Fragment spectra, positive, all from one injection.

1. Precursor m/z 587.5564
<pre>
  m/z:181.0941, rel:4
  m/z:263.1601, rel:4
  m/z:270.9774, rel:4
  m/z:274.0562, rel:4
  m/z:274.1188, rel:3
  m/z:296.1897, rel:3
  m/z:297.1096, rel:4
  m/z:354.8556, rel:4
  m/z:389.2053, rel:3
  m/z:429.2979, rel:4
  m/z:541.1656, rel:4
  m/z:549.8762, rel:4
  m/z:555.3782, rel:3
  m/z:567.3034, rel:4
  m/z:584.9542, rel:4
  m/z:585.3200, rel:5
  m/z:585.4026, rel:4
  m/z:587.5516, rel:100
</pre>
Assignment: Ion formula probably C36H72N2NaO2+. This ion alone may not settle the call. RT 5.3 min.

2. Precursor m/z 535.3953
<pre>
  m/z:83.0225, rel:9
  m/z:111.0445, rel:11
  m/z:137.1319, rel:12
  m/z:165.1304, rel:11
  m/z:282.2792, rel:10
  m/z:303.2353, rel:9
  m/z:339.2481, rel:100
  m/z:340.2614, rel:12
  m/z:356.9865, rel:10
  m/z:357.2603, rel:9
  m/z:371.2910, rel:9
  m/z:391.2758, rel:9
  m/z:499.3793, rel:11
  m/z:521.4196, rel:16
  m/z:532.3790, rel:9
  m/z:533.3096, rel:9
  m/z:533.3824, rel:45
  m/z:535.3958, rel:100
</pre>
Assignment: Ion formula probably C32H55O6+. A better scan would help confirm this. RT 5.3 min.

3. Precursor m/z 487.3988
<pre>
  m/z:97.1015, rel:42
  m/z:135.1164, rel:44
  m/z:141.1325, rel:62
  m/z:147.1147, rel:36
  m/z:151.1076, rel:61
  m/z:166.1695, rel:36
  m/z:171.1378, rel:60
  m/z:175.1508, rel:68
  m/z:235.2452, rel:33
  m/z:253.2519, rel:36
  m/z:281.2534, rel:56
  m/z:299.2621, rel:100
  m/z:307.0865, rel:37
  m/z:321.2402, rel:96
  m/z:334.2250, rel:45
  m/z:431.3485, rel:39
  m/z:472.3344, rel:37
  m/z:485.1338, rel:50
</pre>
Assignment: Ion formula C28H55O6+; adduct and structure open. A better scan would help confirm this. Much of the strong signal is not assigned to this ion. RT 5.3 min.

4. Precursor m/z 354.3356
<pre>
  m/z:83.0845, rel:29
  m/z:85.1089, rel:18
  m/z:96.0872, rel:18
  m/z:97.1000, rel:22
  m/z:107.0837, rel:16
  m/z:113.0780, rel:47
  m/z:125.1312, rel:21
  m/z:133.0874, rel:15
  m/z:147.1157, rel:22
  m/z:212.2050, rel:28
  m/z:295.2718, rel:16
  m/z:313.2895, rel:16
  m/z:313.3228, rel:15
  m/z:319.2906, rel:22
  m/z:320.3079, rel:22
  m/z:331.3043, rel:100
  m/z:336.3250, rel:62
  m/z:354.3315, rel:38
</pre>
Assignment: Ion formula C22H44NO2+; adduct and structure open. A better scan would help confirm this. Much of the strong signal is not assigned to this ion. RT 5.3 min.

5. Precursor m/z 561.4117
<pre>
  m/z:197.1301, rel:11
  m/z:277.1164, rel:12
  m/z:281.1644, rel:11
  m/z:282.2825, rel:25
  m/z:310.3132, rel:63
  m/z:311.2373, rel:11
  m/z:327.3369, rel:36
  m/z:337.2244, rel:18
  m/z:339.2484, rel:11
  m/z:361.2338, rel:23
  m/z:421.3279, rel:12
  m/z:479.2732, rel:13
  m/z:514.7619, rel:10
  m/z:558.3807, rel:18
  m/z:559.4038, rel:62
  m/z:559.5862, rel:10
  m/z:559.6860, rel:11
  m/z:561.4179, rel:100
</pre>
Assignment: Ion formula probably C32H58NaO6+. A better scan would help confirm this. Much of the strong signal is not assigned to this ion. RT 5.3 min.

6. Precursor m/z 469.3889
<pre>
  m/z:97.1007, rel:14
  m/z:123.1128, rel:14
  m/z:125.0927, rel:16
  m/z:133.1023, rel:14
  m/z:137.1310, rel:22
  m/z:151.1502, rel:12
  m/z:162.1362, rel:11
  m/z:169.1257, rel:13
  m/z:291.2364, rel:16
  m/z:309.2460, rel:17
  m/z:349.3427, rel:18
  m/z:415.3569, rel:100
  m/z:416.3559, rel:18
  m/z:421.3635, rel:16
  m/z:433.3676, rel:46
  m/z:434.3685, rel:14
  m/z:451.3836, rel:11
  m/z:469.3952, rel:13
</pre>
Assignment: Ion formula probably C28H53O5+. (p = 0.55). RT 5.4 min.
Peaks: 97.1007 C7H13+ | 133.1023 C10H13+ | 137.1310 C10H17+ | 349.3427 C24H45O+ | 415.3569 C28H47O2+ loss of 3 H2O | 421.3635 C27H49O3+ loss of CH4O2 | 433.3676 C28H49O3+ loss of 2 H2O

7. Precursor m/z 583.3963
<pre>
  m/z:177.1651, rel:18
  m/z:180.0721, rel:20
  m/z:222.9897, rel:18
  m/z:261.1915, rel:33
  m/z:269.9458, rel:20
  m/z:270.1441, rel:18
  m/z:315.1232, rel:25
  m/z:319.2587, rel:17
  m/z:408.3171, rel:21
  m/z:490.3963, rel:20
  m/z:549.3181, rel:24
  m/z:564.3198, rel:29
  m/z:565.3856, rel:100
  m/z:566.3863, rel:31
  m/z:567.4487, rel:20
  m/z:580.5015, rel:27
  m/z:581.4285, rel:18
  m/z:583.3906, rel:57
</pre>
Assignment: Precursor loses H2O to 565.3856. Candidate ion formulas, none certain: C31H55N2O8+ (score 0.19, explains 62%). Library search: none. RT 5.4 min.

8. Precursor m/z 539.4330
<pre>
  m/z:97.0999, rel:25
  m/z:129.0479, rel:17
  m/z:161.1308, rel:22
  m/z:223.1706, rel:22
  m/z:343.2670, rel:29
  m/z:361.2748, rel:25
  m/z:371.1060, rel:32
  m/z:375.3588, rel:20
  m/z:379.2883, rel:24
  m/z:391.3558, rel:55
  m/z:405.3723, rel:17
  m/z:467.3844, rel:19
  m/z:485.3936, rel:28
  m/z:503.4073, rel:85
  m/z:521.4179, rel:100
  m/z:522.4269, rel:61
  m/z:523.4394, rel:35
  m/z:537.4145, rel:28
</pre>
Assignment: Ion formula probably C32H59O6+. A better scan would help confirm this. (p = 0.76). RT 5.4 min.
Peaks: 97.0999 C7H13+ | 161.1308 C12H17+ | 223.1706 C14H23O2+ | 375.3588 C26H47O+ | 379.2883 C23H39O4+ | 391.3558 C26H47O2+ | 405.3723 C27H49O2+ | 467.3844 C32H51O2+ loss of H8O4 | 485.3936 C32H53O3+ loss of 3 H2O | 503.4073 C32H55O4+ loss of 2 H2O | 521.4179 C32H57O5+ loss of H2O

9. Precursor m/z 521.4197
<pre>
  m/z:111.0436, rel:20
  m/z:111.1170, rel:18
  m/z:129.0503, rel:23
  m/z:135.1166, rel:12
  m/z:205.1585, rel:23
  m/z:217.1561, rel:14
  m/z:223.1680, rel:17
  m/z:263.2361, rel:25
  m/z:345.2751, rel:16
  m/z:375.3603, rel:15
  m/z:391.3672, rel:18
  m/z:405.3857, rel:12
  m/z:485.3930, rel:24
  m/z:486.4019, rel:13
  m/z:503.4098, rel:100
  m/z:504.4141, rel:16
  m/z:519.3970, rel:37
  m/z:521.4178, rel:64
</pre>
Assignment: Ion formula probably C32H57O5+. A better scan would help confirm this. (p = 0.77). RT 5.4 min.
Peaks: 111.0436 C6H7O2+ | 111.1170 C8H15+ | 135.1166 C10H15+ | 205.1585 C14H21O+ | 217.1561 C15H21O+ | 223.1680 C14H23O2+ | 263.2361 C18H31O+ | 345.2751 C23H37O2+ | 375.3603 C26H47O+ | 485.3930 C32H53O3+ loss of 2 H2O | 503.4098 C32H55O4+ loss of H2O | 521.4178 C32H57O5+ (precursor)

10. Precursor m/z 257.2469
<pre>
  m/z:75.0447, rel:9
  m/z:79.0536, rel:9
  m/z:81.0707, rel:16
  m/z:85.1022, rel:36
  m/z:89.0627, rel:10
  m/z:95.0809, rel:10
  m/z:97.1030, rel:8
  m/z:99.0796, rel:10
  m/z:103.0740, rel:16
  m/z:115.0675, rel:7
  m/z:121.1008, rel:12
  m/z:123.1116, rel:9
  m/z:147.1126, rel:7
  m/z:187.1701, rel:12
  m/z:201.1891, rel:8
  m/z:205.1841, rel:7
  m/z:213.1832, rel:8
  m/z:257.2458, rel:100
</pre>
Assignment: Ion C16H33O2+, likely [M+H]+ of C16H32O2; structure open. Class: Fatty Acyls. (p = 0.73). RT 5.4 min.
Peaks: 75.0447 C3H7O2+ | 79.0536 C6H7+ | 81.0707 C6H9+ | 85.1022 C6H13+ | 99.0796 C6H11O+ | 103.0740 C5H11O2+ | 121.1008 C9H13+ | 187.1701 C11H23O2+ loss of C5H10 | 213.1832 C13H25O2+ loss of C3H8 | 257.2458 C16H33O2+ (precursor)
Possible structures for C16H32O2 [M+H]+ (probability): Methyl pentadecanoate, CCCCCCCCCCCCCCC(=O)OC 11% | Palmitic acid, CCCCCCCCCCCCCCCC(=O)O 6% | other 83%

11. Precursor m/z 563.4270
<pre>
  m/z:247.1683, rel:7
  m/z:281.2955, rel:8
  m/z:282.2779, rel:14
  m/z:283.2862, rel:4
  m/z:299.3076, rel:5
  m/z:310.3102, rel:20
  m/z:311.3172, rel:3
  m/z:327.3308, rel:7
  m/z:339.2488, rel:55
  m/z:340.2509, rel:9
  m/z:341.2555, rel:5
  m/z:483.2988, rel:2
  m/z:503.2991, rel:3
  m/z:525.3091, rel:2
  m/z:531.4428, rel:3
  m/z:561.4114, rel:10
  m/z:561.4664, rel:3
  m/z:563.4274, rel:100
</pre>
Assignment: Ion formula probably C32H60NaO6+. A better scan would help confirm this. RT 5.5 min.

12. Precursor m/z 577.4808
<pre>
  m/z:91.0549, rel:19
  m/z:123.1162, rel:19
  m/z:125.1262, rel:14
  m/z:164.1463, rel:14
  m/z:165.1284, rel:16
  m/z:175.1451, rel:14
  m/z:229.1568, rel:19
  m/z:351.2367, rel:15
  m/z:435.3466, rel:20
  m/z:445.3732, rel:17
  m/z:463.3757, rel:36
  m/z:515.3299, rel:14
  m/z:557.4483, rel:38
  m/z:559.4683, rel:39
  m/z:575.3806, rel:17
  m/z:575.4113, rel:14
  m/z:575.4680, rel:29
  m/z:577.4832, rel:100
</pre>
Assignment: Ion formula C36H65O5+; adduct and structure open. A better scan would help confirm this. RT 5.5 min.

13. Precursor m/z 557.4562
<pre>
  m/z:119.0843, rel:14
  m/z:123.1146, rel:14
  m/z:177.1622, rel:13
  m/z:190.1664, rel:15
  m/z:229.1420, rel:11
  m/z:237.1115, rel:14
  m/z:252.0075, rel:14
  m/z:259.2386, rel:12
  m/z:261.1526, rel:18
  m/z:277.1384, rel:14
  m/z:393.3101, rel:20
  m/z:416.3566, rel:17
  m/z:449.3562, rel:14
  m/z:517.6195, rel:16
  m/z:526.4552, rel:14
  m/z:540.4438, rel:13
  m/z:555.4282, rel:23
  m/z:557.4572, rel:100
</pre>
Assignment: Ion formula C36H61O4+; adduct and structure open. A better scan would help confirm this. Much of the strong signal is not assigned to this ion. RT 5.5 min.

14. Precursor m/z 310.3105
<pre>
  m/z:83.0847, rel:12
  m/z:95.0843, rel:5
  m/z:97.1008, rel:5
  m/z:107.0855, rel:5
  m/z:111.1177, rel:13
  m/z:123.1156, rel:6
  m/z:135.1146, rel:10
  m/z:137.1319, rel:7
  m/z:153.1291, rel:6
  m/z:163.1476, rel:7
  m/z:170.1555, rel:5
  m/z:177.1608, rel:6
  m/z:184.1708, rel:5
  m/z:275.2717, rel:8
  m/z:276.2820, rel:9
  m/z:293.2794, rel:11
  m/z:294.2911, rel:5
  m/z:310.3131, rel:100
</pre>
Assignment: Tentatively the lipid FA 20:1 amide (C20H39NO, [M+H]+). (p = 0.70). RT 5.6 min.
Peaks: 83.0847 C6H11+ | 95.0843 C7H11+ | 97.1008 C7H13+ | 107.0855 C8H11+ | 111.1177 C8H15+ | 123.1156 C9H15+ | 137.1319 C10H17+ | 153.1291 C10H17O+ | 163.1476 C12H19+ | 170.1555 C10H20NO+ | 184.1708 C11H22NO+ | 275.2717 C20H35+ loss of H2O + NH3 | 310.3131 C20H40NO+ (precursor)

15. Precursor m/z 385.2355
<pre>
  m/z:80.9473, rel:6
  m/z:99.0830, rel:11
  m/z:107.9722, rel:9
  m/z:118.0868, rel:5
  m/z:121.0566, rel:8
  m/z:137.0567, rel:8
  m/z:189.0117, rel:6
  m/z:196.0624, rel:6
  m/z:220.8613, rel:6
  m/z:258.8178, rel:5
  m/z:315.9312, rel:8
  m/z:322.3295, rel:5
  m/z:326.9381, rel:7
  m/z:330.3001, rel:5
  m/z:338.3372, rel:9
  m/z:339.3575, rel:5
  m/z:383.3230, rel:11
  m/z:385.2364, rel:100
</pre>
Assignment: Ion formula probably C22H34NaO4+. A better scan would help confirm this. RT 5.6 min.

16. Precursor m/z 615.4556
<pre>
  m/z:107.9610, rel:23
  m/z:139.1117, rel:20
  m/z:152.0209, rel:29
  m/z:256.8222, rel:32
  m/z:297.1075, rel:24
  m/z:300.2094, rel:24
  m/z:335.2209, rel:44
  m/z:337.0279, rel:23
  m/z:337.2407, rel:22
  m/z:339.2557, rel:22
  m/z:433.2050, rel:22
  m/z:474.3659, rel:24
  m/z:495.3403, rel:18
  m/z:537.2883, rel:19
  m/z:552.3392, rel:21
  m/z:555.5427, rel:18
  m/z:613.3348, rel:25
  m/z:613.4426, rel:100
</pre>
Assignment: Ion formula probably C36H64NaO6+. A better scan would help confirm this. RT 5.6 min.

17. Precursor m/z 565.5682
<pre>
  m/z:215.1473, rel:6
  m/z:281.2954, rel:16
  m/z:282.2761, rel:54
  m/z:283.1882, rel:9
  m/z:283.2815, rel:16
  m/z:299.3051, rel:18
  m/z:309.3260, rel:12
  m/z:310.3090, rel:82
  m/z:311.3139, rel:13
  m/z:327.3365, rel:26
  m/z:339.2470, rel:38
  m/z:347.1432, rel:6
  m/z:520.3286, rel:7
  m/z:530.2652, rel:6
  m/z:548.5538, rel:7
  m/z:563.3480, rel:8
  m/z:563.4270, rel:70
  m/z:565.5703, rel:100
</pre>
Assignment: [M+H]+ of C36H72N2O2; a weak lead is N-[2-(hexadecanoylamino)ethyl]octadecanamide, CCCCCCCCCCCCCCCCCC(=O)NCCNC(=O)CCCCCCCCCCCCCCC or something close to it. Class: Fatty Acyls. (p = 0.64). RT 5.6 min.
Peaks: 281.2954 C18H37N2+ | 282.2761 C18H36NO+ | 299.3051 C18H39N2O+ | 309.3260 C20H41N2+ | 310.3090 C20H40NO+ | 327.3365 C20H43N2O+ | 565.5703 C36H73N2O2+ (precursor)
Possible structures for C36H72N2O2 [M+H]+ (probability): N-[2-(hexadecanoylamino)ethyl]octadecanamide, CCCCCCCCCCCCCCCCCC(=O)NCCNC(=O)CCCCCCCCCCCCCCC 64% | other 36%

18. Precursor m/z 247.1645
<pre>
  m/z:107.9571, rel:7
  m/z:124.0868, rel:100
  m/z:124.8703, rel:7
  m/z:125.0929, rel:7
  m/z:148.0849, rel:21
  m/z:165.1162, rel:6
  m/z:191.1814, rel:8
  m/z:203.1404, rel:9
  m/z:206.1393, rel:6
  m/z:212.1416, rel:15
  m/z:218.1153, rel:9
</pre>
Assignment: Ion formula probably C12H19N6+. A better scan would help confirm this. (p = 0.88). RT 5.6 min.
Peaks: 124.0868 C6H10N3+ | 148.0849 C8H10N3+ loss of C4H9N3 | 206.1393 C10H16N5+ loss of C2H3N

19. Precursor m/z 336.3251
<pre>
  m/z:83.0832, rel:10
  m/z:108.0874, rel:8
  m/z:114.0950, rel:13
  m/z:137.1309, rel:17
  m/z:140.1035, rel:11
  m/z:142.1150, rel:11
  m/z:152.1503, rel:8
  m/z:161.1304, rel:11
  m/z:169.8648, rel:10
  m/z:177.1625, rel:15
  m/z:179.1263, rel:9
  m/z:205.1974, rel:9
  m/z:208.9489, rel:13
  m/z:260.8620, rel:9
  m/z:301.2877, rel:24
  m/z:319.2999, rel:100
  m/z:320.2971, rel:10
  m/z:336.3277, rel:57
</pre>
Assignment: Tentatively the lipid FA 22:2 amide (C22H41NO, [M+H]+). A better scan would help confirm this. (p = 0.52). RT 5.6 min.
Peaks: 137.1309 C10H17+ | 161.1304 C12H17+ | 177.1625 C13H21+ | 301.2877 C22H37+ loss of H2O + NH3 | 319.2999 C22H39O+ loss of NH3 | 320.2971 C21H38NO+ loss of CH4 | 336.3277 C22H42NO+ (precursor)

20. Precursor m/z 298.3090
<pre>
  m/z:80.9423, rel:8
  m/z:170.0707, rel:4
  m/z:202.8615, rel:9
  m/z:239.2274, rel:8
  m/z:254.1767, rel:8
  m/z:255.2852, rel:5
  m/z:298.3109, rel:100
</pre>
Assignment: Ion formula probably C19H40NO+. A better scan would help confirm this. RT 5.6 min.

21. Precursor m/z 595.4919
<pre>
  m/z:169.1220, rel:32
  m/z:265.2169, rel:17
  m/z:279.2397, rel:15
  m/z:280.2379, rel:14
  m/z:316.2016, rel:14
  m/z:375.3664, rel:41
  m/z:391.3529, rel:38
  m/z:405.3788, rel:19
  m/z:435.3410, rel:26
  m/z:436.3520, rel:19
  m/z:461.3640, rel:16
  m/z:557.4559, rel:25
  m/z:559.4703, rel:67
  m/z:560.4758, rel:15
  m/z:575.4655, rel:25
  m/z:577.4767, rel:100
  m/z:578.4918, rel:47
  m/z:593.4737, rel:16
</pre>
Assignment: Ion C36H67O6+, likely [M+H]+ of C36H66O6; structure open. A better scan would help confirm this. (p = 0.81). RT 5.7 min.
Peaks: 169.1220 C10H17O2+ | 265.2169 C17H29O2+ | 391.3529 C26H47O2+ | 559.4703 C36H63O4+ loss of 2 H2O | 577.4767 C36H65O5+ loss of H2O

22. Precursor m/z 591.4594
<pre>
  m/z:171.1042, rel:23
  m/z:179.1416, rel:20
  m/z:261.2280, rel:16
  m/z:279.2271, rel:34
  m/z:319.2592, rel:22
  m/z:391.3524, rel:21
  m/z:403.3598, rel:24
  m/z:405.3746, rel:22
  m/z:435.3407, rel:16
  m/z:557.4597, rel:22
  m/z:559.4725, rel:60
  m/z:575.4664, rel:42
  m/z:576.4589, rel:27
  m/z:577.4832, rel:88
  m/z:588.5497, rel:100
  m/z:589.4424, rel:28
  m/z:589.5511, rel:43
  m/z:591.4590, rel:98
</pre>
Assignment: Ion formula probably C36H63O6+. A better scan would help confirm this. Much of the strong signal is not assigned to this ion. RT 5.7 min.

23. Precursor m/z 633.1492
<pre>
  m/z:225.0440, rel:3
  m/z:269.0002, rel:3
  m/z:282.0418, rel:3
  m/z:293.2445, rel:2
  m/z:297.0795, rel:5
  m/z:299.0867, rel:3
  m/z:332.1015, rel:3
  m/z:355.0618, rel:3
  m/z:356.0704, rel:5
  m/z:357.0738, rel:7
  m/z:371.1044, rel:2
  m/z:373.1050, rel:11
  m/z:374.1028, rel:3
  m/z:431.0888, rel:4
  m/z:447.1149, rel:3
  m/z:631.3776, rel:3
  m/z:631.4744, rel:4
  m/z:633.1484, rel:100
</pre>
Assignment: Ion formula probably C27H30NaO16+. This ion alone may not settle the call. (p = 0.69). RT 5.7 min.
Peaks: 269.0002 C3H9O14+ | 357.0738 C20H14NaO5+ | 373.1050 C21H18NaO5+ | 633.1484 C27H30NaO16+ (precursor)

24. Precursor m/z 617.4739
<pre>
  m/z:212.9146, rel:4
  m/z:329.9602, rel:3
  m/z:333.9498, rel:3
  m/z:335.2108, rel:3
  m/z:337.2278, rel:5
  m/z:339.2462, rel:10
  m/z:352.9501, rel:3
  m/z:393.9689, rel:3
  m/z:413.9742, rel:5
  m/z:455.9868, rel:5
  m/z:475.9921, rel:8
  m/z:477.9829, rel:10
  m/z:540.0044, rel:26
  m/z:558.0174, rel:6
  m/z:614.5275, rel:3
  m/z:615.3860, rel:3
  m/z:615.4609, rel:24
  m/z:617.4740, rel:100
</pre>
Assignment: Ion formula probably C36H66NaO6+. A better scan would help confirm this. RT 5.7 min.

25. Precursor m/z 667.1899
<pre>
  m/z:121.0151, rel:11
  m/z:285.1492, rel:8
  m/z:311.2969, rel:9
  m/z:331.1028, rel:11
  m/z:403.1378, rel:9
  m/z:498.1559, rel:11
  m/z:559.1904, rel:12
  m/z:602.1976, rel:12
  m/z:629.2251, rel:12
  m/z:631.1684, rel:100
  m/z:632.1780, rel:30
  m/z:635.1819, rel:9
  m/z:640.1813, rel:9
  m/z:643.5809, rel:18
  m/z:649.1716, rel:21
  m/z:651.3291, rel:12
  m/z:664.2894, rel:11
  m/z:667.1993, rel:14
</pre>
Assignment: Ion formula probably C30H35O17+. (p = 0.53). RT 5.8 min.
Peaks: 285.1492 C18H21O3+ | 331.1028 C14H19O9+ | 403.1378 C21H23O8+ | 631.1684 C30H31O15+ loss of 2 H2O | 649.1716 C30H33O16+ loss of H2O

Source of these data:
Species: Homo sapiens
MS platform: maXis
Preparation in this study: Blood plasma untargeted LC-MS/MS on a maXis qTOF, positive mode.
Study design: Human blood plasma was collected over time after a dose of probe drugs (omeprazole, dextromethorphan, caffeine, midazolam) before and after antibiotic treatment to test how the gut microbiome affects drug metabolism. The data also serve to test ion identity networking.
Sample metadata: treatment: probe drugs (omeprazole, dextromethorphan, caffeine, midazolam); method: LC-MS/MS positive mode maXis; material: blood plasma; clinical group: after antibiotics; time: 360 min after dosing
Project: INN - Drug Metabolism Blood
